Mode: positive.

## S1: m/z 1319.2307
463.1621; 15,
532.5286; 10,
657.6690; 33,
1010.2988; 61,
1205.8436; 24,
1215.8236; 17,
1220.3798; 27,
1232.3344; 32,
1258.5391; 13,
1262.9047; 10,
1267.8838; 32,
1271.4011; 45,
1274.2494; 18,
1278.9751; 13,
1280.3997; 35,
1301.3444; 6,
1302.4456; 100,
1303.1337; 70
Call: Composition C90H160NO4+; not identified further. This ion alone may not settle the call. Much of the strong signal is not assigned to this ion. RT = 1735 s

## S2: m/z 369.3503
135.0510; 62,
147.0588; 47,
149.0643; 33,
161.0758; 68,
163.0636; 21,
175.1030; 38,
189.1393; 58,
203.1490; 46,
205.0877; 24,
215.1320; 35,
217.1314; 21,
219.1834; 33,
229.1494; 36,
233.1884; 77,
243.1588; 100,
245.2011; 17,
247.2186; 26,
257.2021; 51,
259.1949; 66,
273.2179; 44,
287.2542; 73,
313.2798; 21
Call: Composition C27H45+; not identified further. This scan alone may not settle the call. Much of the strong signal is not assigned to this ion. RT = 1764 s

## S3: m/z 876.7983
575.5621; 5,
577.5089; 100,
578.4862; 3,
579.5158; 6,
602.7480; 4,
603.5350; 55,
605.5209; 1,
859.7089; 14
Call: Composition C55H106NO6+; not identified further. This scan alone may not settle the call. RT = 1751 s

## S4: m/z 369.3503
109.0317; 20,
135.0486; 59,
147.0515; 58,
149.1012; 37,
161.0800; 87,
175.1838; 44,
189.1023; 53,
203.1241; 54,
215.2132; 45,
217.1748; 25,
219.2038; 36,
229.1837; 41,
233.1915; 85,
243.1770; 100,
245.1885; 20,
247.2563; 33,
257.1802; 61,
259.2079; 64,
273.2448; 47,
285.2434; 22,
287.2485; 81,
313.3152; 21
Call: Ion formula probably C27H45+. This scan alone may not settle the call. Much of the strong signal is not assigned to this ion. RT = 1754 s

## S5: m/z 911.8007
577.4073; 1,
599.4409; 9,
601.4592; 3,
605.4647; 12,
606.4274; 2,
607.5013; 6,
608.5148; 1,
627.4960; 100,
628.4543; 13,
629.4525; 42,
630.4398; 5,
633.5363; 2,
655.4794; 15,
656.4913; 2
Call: Ion C57H108NaO6+, likely [M+Na]+ of C57H108O6; structure open. Likely class: Glycerolipids. This scan alone may not settle the call. Confidence 0.81. RT = 1745 s.
Fragment ions: m/z 627.4960 C38H68NaO5+

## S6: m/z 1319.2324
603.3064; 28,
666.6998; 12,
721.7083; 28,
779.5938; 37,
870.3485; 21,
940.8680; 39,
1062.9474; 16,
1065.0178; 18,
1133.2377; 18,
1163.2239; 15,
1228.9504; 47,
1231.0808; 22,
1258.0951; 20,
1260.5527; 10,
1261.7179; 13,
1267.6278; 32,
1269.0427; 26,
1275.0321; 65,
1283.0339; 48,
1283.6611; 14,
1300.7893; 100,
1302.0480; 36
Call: Composition C90H160NO4+; not identified further. This ion alone may not settle the call. Much of the strong signal is not assigned to this ion. RT = 1735 s

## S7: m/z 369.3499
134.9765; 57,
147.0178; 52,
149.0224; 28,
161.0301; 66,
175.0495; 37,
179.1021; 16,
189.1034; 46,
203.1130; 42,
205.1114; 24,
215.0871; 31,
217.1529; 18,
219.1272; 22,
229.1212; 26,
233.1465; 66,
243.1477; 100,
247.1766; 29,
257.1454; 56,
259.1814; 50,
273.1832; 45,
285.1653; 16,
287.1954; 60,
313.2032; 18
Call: Composition C27H45+; not identified further. This scan alone may not settle the call. Much of the strong signal is not assigned to this ion. RT = 1745 s

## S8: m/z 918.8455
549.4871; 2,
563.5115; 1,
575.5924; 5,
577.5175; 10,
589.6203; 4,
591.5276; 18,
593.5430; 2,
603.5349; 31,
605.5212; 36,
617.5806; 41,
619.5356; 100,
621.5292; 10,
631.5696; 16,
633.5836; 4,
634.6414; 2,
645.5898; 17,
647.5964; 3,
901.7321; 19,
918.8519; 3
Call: Composition C58H112NO6+; not identified further. RT = 1729 s

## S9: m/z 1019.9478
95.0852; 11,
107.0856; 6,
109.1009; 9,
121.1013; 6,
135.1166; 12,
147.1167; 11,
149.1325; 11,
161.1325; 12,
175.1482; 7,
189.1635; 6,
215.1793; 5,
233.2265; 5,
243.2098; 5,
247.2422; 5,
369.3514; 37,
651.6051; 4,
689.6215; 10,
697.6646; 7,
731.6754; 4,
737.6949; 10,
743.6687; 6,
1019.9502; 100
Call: Ion C72H123O2+, likely [M+H]+ of C72H122O2; structure open. This scan alone may not settle the call. Confidence 0.71. RT = 1735 s.
Fragment ions: m/z 95.0852 C7H11+; m/z 107.0856 C8H11+; m/z 109.1009 C8H13+; m/z 121.1013 C9H13+; m/z 135.1166 C10H15+; m/z 147.1167 C11H15+; m/z 149.1325 C11H17+; m/z 161.1325 C12H17+; m/z 175.1482 C13H19+; m/z 189.1635 C14H21+; m/z 215.1793 C16H23+; m/z 233.2265 C17H29+; m/z 243.2098 C18H27+; m/z 247.2422 C18H31+; m/z 369.3514 C27H45+; m/z 651.6051 C45H79O2+; m/z 689.6215 C48H81O2+; m/z 697.6646 C51H85+; m/z 737.6949 C54H89+; m/z 743.6687 C52H87O2+; m/z 1019.9502 C72H123O2+ precursor
Ranked candidates for C72H122O2 [M+H]+: 0.25 CC(C)CCCC(C)C1CCC2C3CC=C4CC(CCCCCCCCC=CCCCCCCCC(=O)OC5CCC6(C)C(=CCC7C6CCC6(C)C(C(C)CCCC(C)C)CCC76)C5)CCC4(C)C3CCC12C; 0.75 none of these

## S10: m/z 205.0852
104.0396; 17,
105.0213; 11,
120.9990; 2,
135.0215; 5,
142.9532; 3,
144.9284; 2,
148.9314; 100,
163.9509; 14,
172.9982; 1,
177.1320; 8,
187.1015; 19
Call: Composition C12H13O3+; not identified further. This scan alone may not settle the call. Much of the strong signal is not assigned to this ion. RT = 1751 s

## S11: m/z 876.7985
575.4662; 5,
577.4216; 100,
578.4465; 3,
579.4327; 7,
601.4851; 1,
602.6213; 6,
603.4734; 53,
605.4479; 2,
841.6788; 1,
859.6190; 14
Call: Composition C55H106NO6+; not identified further. This scan alone may not settle the call. Much of the strong signal is not assigned to this ion. RT = 1760 s

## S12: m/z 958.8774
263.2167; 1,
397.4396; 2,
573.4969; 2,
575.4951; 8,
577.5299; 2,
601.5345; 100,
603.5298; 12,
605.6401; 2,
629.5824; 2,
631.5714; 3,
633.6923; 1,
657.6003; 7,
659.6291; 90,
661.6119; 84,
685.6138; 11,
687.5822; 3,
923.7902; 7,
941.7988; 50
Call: Composition C61H116NO6+; not identified further. RT = 1750 s

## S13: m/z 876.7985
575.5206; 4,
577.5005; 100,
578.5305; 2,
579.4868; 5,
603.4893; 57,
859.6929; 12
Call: Composition C55H106NO6+; not identified further. This scan alone may not settle the call. Much of the strong signal is not assigned to this ion. RT = 1740 s

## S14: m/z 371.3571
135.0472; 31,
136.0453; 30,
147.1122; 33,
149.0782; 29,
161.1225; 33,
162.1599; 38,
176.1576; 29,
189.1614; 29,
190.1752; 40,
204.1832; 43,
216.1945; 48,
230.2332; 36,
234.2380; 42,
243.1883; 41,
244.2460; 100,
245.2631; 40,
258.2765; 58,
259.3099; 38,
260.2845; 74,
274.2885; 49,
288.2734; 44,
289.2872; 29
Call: Ion formula probably C27H45+. The selected precursor is its M+2 isotope peak. RT = 1733 s

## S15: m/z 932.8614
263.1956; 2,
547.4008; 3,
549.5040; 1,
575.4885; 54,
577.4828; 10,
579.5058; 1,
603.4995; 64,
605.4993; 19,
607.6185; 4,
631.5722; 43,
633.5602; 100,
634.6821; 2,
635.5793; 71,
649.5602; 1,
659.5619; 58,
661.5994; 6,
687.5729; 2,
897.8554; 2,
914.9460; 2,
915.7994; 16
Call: Composition C59H114NO6+; not identified further. This scan alone may not settle the call. Much of the strong signal is not assigned to this ion. RT = 1754 s

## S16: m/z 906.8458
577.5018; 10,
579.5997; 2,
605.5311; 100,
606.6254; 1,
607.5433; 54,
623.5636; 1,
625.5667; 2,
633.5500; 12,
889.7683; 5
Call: Ion formula probably C57H112NO6+. This scan alone may not settle the call. Much of the strong signal is not assigned to this ion. RT = 1754 s

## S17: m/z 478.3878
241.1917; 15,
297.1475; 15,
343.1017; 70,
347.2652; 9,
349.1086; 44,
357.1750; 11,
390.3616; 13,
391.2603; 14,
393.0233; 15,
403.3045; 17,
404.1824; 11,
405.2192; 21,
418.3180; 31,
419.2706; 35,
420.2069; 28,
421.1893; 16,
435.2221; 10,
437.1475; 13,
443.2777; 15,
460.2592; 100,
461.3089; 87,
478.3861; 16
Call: Ion formula probably C29H52NO4+. This scan alone may not settle the call. Much of the strong signal is not assigned to this ion. RT = 1764 s

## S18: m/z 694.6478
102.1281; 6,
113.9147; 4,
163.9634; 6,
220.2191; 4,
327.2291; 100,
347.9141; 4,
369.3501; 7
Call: Ion formula probably C47H84NO2+. This scan alone may not settle the call. RT = 1730 s

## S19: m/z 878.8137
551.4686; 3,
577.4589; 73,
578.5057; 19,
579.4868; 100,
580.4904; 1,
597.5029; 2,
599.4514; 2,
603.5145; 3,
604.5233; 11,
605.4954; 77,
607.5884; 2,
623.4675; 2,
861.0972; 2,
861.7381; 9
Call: Composition C55H108NO6+; not identified further. This scan alone may not settle the call. Much of the strong signal is not assigned to this ion. RT = 1728 s

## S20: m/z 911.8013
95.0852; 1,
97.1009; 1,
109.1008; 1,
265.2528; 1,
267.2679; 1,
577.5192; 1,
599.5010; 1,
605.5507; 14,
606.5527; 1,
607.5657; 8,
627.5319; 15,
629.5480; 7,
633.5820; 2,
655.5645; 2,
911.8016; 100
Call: Ion C57H108NaO6+, likely [M+Na]+ of C57H108O6; structure open. Likely class: Glycerolipids. Confidence 0.86. RT = 1754 s.
Fragment ions: m/z 95.0852 C7H11+; m/z 97.1009 C7H13+; m/z 109.1008 C8H13+; m/z 265.2528 C18H33O+; m/z 267.2679 C18H35O+; m/z 577.5192 C37H69O4+; m/z 599.5010 C37H68NaO4+; m/z 605.5507 C39H73O4+; m/z 627.5319 C39H72NaO4+; m/z 633.5820 C41H77O4+; m/z 655.5645 C41H76NaO4+; m/z 911.8016 C57H108NaO6+ precursor

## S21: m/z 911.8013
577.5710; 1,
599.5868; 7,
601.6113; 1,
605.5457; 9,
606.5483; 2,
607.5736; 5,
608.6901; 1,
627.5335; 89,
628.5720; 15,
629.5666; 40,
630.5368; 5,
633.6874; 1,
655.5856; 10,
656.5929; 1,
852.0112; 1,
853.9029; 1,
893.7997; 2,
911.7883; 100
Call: Ion C57H108NaO6+, likely [M+Na]+ of C57H108O6; structure open. Likely class: Glycerolipids. This scan alone may not settle the call. Confidence 0.81. RT = 1755 s.
Fragment ions: m/z 605.5457 C37H74NaO4+; m/z 627.5335 C39H72NaO4+; m/z 655.5856 C40H79O6+

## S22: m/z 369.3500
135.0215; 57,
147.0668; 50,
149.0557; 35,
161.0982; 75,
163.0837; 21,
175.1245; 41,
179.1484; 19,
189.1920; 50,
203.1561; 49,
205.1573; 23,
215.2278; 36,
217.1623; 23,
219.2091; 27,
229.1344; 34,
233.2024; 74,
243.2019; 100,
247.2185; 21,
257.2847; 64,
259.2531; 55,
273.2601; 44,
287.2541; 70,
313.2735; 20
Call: Composition C27H45+; not identified further. This scan alone may not settle the call. Much of the strong signal is not assigned to this ion. RT = 1735 s

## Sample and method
Acquired on: LTQ Velos ETD
Study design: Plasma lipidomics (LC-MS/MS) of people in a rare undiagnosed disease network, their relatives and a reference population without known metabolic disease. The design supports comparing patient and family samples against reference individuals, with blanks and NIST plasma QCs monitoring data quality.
Method: LC-MS/MS lipidomics positive mode
Run type: pooled QC
Dataset: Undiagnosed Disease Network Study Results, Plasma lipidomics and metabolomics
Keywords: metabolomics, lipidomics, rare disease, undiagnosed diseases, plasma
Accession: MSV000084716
